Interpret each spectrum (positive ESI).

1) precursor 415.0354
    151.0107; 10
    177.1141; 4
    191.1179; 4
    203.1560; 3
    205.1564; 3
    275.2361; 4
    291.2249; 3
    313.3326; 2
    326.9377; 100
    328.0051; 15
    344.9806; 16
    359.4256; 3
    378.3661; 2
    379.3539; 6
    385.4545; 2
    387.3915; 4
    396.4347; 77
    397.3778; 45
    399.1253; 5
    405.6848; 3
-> Reads as inorganic or metal-containing ion. A better scan would help confirm this. Eluted at 19.0 min.

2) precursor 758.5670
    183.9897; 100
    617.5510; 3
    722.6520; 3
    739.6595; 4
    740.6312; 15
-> Best ion formula, uncertain: C42H81NO8P+. A better scan would help confirm this. Much of the strong signal is not assigned to this ion. Eluted at 19.0 min.

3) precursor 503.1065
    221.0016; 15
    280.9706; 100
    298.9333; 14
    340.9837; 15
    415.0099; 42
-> Reads as siloxane background ion. A better scan would help confirm this. Eluted at 19.1 min.

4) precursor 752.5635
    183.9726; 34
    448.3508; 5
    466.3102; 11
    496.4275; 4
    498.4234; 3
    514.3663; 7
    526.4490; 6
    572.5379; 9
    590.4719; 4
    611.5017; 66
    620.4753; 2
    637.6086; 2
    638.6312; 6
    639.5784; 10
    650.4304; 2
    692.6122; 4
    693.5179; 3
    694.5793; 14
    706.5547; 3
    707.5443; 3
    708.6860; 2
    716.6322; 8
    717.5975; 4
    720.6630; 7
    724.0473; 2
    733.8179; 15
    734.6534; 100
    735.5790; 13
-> Best ion formula, uncertain: C43H78NO9+. Another ion of the same compound would help confirm this. Eluted at 18.8 min.

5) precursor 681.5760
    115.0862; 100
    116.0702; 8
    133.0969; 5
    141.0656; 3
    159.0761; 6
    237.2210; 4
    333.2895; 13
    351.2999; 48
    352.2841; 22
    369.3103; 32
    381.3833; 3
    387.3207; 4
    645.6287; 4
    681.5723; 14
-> Tentatively CCCCCCCCCCCCCC(CC(=O)NC(CCCN)C(=O)O)OC(=O)CC(O)CCCCCCCC1CC1CCCCCC or a related isomer (C40H76N2O6, [M+H]+). Class: Carboxylic acids and derivatives. Eluted at 19.2 min.
Peaks: 115.0862 = C5H11N2O+; 116.0702 = C5H10NO2+; 133.0969 = C5H13N2O2+; 159.0761 = C6H11N2O3+; 237.2210 = C16H29O+; 333.2895 = C21H37N2O+; 351.2999 = C21H39N2O2+; 352.2841 = C21H38NO3+; 369.3103 = C21H41N2O3+; 681.5723 = C40H77N2O6+ (precursor)
Chance of each structure for C40H76N2O6 [M+H]+: CCCCCCCCCCCCCC(CC(=O)NC(CCCN)C(=O)O)OC(=O)C(O)CCCCCCCCC1CC1CCCCCC (30%); CCCCCCCCCCCCCC(CC(=O)NC(CCCN)C(=O)O)OC(=O)CC(O)CCCCCCCC1CC1CCCCCC (30%); not listed (40%)

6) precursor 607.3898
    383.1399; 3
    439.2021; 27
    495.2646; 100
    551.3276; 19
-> Likely formula C38H55O4P ([M+H]+, ion C38H56O4P+). Eluted at 19.4 min.
Peaks: 439.2021 = C26H32O4P+ loss of C12H24; 495.2646 = C30H40O4P+ loss of C8H16; 551.3276 = C34H48O4P+ loss of C4H8
Chance of each structure for C38H55O4P [M+H]+: CC(C)(C)c1ccc(OP(=O)(Oc2ccc(C(C)(C)C)cc2C(C)(C)C)Oc2ccc(C(C)(C)C)cc2C(C)(C)C)cc1 (in silico) (16%); (2-tert-butylphenyl) bis(2,4-ditert-butylphenyl) phosphate, CC(C)(C)c1ccc(OP(=O)(Oc2ccccc2C(C)(C)C)Oc2ccc(C(C)(C)C)cc2C(C)(C)C)c(C(C)(C)C)c1 (4%); not listed (80%)

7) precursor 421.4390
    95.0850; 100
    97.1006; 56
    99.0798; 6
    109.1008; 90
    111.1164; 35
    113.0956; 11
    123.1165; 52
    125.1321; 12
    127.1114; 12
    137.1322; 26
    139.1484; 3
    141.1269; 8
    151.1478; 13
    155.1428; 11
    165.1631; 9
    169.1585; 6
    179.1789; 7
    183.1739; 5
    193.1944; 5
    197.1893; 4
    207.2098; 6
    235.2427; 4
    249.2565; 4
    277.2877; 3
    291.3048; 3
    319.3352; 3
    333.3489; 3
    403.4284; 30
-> Likely formula C29H56O ([M+H]+, ion C29H57O+). Eluted at 18.7 min.
Peaks: 95.0850 = C7H11+; 97.1006 = C7H13+; 99.0798 = C6H11O+; 109.1008 = C8H13+; 111.1164 = C8H15+; 113.0956 = C7H13O+; 123.1165 = C9H15+; 125.1321 = C9H17+; 127.1114 = C8H15O+; 137.1322 = C10H17+; 141.1269 = C9H17O+; 151.1478 = C11H19+; 155.1428 = C10H19O+; 165.1631 = C12H21+; 169.1585 = C11H21O+; 179.1789 = C13H23+; 183.1739 = C12H23O+; 193.1944 = C14H25+; 207.2098 = C15H27+; 403.4284 = C29H55+ loss of H2O
Chance of each structure for C29H56O [M+H]+: nonacos-10-en-2-one, CCCCCCCCCCCCCCCCCCC=CCCCCCCCC(C)=O (18%); not listed (82%)

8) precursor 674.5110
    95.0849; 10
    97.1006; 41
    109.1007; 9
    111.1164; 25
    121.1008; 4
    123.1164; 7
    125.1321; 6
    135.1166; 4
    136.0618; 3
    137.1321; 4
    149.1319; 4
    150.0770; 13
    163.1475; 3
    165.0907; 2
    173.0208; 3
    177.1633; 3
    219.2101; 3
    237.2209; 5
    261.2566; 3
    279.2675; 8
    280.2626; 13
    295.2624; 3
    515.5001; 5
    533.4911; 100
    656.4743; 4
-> Likely formula C37H72NO7P ([M+H]+, ion C37H73NO7P+). Class: Glycerophospholipids. Eluted at 18.8 min.
Peaks: 95.0849 = C7H11+; 97.1006 = C7H13+; 109.1007 = C8H13+; 111.1164 = C8H15+; 121.1008 = C9H13+; 123.1164 = C9H15+; 125.1321 = C9H17+; 137.1321 = C10H17+; 237.2209 = C16H29O+; 279.2675 = C19H35O+; 280.2626 = C18H34NO+; 515.5001 = C32H67O4+ loss of C5H6NO3P; 533.4911 = C35H65O3+ loss of C2H8NO4P

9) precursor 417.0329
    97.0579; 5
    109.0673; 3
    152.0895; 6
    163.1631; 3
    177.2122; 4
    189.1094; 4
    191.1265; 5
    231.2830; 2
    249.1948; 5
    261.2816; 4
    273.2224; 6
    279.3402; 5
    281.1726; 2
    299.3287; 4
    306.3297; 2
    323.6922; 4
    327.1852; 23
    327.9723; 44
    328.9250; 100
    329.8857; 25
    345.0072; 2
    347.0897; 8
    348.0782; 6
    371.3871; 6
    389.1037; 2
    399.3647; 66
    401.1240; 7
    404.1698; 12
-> Reads as inorganic or metal-containing ion. A better scan would help confirm this. Eluted at 19.2 min.

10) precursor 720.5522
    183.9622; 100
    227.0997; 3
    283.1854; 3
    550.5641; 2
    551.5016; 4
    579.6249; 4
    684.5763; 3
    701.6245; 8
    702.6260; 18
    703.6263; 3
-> Best ion formula, uncertain: C39H79NO8P+. A better scan would help confirm this. Eluted at 19.0 min.

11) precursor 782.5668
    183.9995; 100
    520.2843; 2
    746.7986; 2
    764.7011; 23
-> Probably PC 36:4, C44H80NO8P, as [M+H]+. Eluted at 18.8 min.
Peaks: 183.9995 = C3H7NO6P+

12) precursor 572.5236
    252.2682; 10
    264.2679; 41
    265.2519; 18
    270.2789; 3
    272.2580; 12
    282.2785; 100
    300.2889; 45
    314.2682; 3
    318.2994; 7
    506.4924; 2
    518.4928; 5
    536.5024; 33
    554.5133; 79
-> Tentatively the lipid Cer 34:0;O4 (C34H69NO5, [M+H]+). Eluted at 19.3 min.
Peaks: 252.2682 = C17H34N+; 264.2679 = C18H34N+; 265.2519 = C18H33O+; 272.2580 = C16H34NO2+; 282.2785 = C18H36NO+; 300.2889 = C18H38NO2+; 318.2994 = C18H40NO3+; 518.4928 = C34H64NO2+ loss of 3 H2O; 536.5024 = C34H66NO3+ loss of 2 H2O; 554.5133 = C34H68NO4+ loss of H2O

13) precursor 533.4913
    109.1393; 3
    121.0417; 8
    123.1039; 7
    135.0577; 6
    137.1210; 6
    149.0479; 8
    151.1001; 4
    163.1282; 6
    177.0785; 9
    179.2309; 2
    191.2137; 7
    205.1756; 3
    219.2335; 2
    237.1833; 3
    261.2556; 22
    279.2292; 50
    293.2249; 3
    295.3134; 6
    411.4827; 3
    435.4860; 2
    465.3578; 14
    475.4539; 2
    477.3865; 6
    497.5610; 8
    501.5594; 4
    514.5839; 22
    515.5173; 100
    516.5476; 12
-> Best ion formula, uncertain: C35H65O3+. A better scan would help confirm this. Much of the strong signal is not assigned to this ion. Eluted at 18.8 min.

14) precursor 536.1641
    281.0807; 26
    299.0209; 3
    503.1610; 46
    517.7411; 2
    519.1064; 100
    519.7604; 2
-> Reads as siloxane background ion. A better scan would help confirm this. Eluted at 19.0 min.

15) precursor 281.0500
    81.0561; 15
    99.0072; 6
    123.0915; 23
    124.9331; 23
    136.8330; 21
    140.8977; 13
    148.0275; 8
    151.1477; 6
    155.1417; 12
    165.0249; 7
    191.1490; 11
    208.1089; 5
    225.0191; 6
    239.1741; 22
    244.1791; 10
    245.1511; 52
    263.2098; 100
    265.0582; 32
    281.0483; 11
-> By mass alone: 99.0072 C4H3O3+. Formula: undetermined. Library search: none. Eluted at 19.2 min.

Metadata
Source given for the study: soil microbial community
MS platform: LTQ Orbitrap Velos Pro
This injection: method: LC-MS/MS positive mode, reversed-phase lipidomics; treatment: rewetting with water to 19% gravimetric water; time: 10 min after wet-up; material: arid grassland soil
Data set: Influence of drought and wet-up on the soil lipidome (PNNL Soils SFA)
